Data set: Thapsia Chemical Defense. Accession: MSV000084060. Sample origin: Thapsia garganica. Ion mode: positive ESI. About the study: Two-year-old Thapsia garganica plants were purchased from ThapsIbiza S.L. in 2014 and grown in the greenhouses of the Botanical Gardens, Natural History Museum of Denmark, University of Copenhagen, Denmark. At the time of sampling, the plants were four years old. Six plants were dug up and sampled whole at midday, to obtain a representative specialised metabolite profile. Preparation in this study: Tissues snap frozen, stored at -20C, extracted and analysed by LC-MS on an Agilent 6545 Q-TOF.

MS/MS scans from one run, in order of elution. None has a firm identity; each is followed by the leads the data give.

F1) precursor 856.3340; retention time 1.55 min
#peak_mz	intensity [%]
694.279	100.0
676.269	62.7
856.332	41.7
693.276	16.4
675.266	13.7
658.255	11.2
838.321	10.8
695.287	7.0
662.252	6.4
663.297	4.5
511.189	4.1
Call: Ion C41H51N4O16+, likely [M+H]+ of C41H50N4O16; structure open. Likely class: Tetrapyrroles and derivatives. What was isolated is the M+1 isotope of that ion. (p = 0.86)

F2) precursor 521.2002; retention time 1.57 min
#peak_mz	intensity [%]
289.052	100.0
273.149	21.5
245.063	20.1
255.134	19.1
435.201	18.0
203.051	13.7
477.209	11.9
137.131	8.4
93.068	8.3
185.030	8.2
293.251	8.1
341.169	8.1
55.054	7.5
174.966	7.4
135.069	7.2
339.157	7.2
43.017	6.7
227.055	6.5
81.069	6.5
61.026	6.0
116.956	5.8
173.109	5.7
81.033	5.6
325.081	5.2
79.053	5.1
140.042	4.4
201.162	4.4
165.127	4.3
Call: Tentative composition C24H34NaO11+. (p = 0.59).
Fragment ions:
  m/z 43.017 C2H3O+
  m/z 55.054 C4H7+
  m/z 79.053 C6H7+
  m/z 81.033 C5H5O+
  m/z 137.131 C10H17+
  m/z 165.127 C11H17O+
  m/z 185.030 C4H9O8+
  m/z 203.051 C6H12NaO6+
  m/z 227.055 C10H11O6+
  m/z 245.063 C8H14NaO7+
  m/z 255.134 C15H20NaO2+
  m/z 273.149 C17H21O3+
  m/z 289.052 C9H14NaO9+
  m/z 477.209 C23H34NaO9+

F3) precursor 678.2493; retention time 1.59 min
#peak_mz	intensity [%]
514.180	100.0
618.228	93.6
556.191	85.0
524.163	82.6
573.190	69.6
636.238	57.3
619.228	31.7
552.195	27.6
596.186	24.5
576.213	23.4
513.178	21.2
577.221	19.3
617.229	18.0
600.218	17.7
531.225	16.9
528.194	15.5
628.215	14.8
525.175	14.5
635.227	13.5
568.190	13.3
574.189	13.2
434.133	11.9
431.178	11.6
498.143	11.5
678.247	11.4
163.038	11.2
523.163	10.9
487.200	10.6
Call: Neutral losses: C2H2O to 636.238, C2H4O2 to 618.228. Ranked ion formulas (unconfirmed): C31H40N3O14+ 0.25.

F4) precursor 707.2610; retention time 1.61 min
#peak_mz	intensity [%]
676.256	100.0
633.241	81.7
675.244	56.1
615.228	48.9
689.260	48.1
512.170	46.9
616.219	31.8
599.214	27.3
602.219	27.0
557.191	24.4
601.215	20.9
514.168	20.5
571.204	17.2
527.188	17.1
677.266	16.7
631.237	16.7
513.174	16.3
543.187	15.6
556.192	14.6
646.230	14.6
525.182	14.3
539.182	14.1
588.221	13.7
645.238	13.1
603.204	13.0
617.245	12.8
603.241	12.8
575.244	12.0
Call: Ranked ion formulas (unconfirmed): C28H43N4O17+ 0.16.

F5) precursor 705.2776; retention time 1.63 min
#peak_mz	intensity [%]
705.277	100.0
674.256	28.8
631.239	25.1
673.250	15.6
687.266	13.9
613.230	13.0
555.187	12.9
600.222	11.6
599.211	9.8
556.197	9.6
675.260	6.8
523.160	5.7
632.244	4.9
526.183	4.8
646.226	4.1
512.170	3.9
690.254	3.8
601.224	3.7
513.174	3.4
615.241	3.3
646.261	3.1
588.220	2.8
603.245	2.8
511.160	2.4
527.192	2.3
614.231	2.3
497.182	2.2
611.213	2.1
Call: Neutral losses: H2O to 687.266, CH4O to 673.250. Ranked ion formulas (unconfirmed): C35H45O15+ 0.63. Top candidate: [M+H]+ of C35H44O15. Assuming C35H45O15+: fragments: 687.266 C35H43O14+, 673.250 C34H41O14+, 631.239 C32H39O13+, 615.241 C32H39O12+, 613.230 C32H37O12+, 611.213 C32H35O12+, 603.245 C31H39O12+, 599.211 C31H35O12+, 555.187 C29H31O11+, 527.192 C28H31O10+, 513.174 C27H29O10+, 511.160 C27H27O10+.

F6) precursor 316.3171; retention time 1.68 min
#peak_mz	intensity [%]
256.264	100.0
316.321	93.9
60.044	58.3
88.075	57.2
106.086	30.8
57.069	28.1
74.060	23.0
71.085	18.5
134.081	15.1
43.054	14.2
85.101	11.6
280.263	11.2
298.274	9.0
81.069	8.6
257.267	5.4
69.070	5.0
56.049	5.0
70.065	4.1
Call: Small ions: 106.086 C4H12NO2+, 88.075 C4H10NO+, 85.101 C6H13+, 81.069 C6H9+, 74.060 C3H8NO+, 71.085 C5H11+, 60.044 C2H6NO+, 57.069 C4H9+, 43.054 C3H7+.

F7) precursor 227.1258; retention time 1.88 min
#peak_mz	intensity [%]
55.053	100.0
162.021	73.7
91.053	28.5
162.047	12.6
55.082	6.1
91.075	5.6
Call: Small ions: 91.075 C4H11O2+, 55.053 C4H7+.

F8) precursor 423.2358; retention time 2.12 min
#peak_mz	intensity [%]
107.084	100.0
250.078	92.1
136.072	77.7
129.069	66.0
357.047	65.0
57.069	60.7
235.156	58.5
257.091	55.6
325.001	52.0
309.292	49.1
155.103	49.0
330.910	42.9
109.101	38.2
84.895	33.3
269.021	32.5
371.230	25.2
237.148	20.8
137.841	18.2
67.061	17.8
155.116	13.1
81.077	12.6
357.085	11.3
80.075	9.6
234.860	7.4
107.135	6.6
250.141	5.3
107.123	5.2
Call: Small ions: 109.101 C8H13+, 57.069 C4H9+.

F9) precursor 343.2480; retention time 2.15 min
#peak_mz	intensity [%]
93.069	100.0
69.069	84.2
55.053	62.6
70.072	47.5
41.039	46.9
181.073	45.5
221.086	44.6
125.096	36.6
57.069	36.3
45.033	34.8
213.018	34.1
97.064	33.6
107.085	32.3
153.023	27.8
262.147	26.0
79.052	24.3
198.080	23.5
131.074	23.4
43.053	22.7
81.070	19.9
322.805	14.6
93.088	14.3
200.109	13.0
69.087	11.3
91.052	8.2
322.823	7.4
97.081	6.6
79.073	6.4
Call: Tentative composition C19H35O5+. (p = 0.81).
Fragment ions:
  m/z 41.039 C3H5+
  m/z 43.053 C3H7+
  m/z 45.033 C2H5O+
  m/z 55.053 C4H7+
  m/z 57.069 C4H9+
  m/z 69.069 C5H9+
  m/z 81.070 C6H9+
  m/z 93.069 C7H9+
  m/z 97.064 C6H9O+
  m/z 107.085 C8H11+
  m/z 125.096 C8H13O+

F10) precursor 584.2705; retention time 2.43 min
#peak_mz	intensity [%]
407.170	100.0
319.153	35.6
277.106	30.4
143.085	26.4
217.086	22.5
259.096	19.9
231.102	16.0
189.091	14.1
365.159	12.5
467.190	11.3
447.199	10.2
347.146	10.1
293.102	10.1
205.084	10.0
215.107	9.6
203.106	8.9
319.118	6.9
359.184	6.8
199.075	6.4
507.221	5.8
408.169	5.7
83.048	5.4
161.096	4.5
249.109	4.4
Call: [M+NH4]+ of C28H38O12; a weak lead is CC=C(C)C(=O)OC1C(C)=C2C(C1OC(C)=O)C(C)(OC(C)=O)CC(OC(=O)CCC)C1(O)C2OC(=O)C1(C)O or something close to it. Likely class: Carboxylic acids and derivatives. (p = 0.51).
Fragment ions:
  m/z 83.048 C5H7O+
  m/z 143.085 C11H11+
  m/z 161.096 C11H13O+
  m/z 189.091 C12H13O2+
  m/z 199.075 C13H11O2+
  m/z 203.106 C13H15O2+
  m/z 205.084 C12H13O3+
  m/z 215.107 C14H15O2+
  m/z 217.086 C13H13O3+
  m/z 231.102 C14H15O3+
  m/z 259.096 C15H15O4+
  m/z 277.106 C15H17O5+
  m/z 293.102 C15H17O6+
  m/z 319.118 C17H19O6+
  m/z 319.153 C18H23O5+
  m/z 347.146 C19H23O6+
  m/z 359.184 C21H27O5+
  m/z 365.159 C19H25O7+
  m/z 407.170 C21H27O8+
  m/z 447.199 C24H31O8+
  m/z 467.190 C23H31O10+
  m/z 507.221 C26H35O10+
Chance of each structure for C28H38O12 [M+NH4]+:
  0.26 CC=C(C)C(=O)OC1C(C)=C2C(C1OC(C)=O)C(C)(OC(C)=O)CC(OC(=O)CCC)C1(O)C2OC(=O)C1(C)O
  0.74 none of these

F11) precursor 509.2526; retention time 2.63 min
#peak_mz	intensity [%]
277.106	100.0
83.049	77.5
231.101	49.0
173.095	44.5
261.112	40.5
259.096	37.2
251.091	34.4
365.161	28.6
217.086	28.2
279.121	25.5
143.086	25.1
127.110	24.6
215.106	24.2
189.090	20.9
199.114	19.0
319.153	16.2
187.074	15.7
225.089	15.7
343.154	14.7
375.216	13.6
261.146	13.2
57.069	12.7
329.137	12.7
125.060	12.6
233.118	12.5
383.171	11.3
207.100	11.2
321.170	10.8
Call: Small ions: 143.086 C11H11+, 57.069 C4H9+.

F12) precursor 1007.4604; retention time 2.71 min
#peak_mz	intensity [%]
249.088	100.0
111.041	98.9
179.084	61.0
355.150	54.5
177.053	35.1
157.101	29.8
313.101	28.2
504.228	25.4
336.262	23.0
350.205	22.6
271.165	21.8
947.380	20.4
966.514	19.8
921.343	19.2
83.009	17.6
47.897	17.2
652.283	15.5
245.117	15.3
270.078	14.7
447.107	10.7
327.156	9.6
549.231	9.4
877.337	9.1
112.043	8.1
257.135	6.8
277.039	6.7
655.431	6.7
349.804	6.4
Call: Tentative composition C52H72NaO18+. This scan alone may not settle the call. (p = 0.84).
Fragment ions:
  m/z 111.041 C4H8NaO2+
  m/z 157.101 C12H13+
  m/z 177.053 C8H10NaO3+
  m/z 245.117 C15H17O3+
  m/z 249.088 C15H14NaO2+
  m/z 257.135 C11H22NaO5+
  m/z 271.165 C16H24NaO2+
  m/z 277.039 C6H13O12+
  m/z 327.156 C18H24NaO4+
  m/z 355.150 C19H24NaO5+
  m/z 921.343 C46H58NaO18+

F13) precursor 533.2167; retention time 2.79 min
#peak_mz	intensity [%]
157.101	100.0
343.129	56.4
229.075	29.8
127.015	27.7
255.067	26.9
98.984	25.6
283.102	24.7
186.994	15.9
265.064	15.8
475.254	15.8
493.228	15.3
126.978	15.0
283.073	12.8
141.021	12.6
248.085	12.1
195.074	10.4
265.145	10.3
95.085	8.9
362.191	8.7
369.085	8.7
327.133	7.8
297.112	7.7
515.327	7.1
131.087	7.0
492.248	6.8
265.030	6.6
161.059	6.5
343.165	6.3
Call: Small ions: 157.101 C12H13+, 95.085 C7H11+.

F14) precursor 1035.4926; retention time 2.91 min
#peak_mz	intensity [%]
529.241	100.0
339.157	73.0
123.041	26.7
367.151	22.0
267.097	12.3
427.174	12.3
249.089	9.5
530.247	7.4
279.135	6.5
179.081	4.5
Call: Ion formula C54H76NaO18+; adduct and structure open. (p = 0.93).
Fragment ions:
  m/z 123.041 C5H8NaO2+
  m/z 249.089 C15H14NaO2+
  m/z 267.097 C15H16NaO3+
  m/z 279.135 C17H20NaO2+
  m/z 367.151 C20H24NaO5+

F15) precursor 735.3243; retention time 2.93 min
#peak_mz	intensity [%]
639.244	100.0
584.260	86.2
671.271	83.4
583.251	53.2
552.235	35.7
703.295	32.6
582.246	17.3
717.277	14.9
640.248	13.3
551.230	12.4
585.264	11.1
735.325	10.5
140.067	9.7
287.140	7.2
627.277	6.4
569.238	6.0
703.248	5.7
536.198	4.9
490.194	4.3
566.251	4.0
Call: Neutral losses: CH4O to 703.295. Ranked ion formulas (unconfirmed): C39H51N4O6S2+ 0.20.

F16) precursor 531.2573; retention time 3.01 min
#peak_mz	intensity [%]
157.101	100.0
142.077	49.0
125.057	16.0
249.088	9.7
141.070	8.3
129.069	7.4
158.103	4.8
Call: Ion C27H40NaO9+, likely [M+Na]+ of C27H40O9; structure open. This ion alone may not settle the call. (p = 0.81).
Fragment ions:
  m/z 125.057 C5H10NaO2+
  m/z 129.069 C10H9+
  m/z 141.070 C11H9+
  m/z 142.077 C11H10+•
  m/z 157.101 C12H13+
  m/z 249.088 C15H14NaO2+

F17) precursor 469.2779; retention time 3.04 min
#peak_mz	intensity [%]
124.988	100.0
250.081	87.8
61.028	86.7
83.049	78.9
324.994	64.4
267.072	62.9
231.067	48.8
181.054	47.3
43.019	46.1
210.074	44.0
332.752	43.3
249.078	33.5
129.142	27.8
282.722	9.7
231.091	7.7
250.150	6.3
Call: Small ions: 61.028 C2H5O2+, 43.019 C2H3O+.

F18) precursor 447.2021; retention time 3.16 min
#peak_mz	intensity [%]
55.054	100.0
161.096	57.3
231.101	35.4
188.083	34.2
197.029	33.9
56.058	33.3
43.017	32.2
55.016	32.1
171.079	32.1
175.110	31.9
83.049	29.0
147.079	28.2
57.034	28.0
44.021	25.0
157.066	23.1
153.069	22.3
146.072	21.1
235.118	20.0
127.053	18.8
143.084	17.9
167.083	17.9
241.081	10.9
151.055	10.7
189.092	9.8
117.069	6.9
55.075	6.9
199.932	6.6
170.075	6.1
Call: Tentative composition C24H31O8+. (p = 0.83).
Fragment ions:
  m/z 43.017 C2H3O+
  m/z 55.054 C4H7+
  m/z 57.034 C3H5O+
  m/z 83.049 C5H7O+
  m/z 117.069 C9H9+
  m/z 127.053 C10H7+
  m/z 146.072 C10H10O+•
  m/z 151.055 C12H7+
  m/z 153.069 C12H9+
  m/z 161.096 C11H13O+
  m/z 188.083 C12H12O2+•
  m/z 189.092 C12H13O2+
  m/z 197.029 C5H9O8+
  m/z 231.101 C14H15O3+
  m/z 235.118 C10H19O6+

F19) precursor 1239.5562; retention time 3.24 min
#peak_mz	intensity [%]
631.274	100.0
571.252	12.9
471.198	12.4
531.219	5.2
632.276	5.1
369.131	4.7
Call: Ion formula C62H88NaO24+; adduct and structure open. This ion alone may not settle the call. Some main peaks are unassigned, so the spectrum may be mixed.
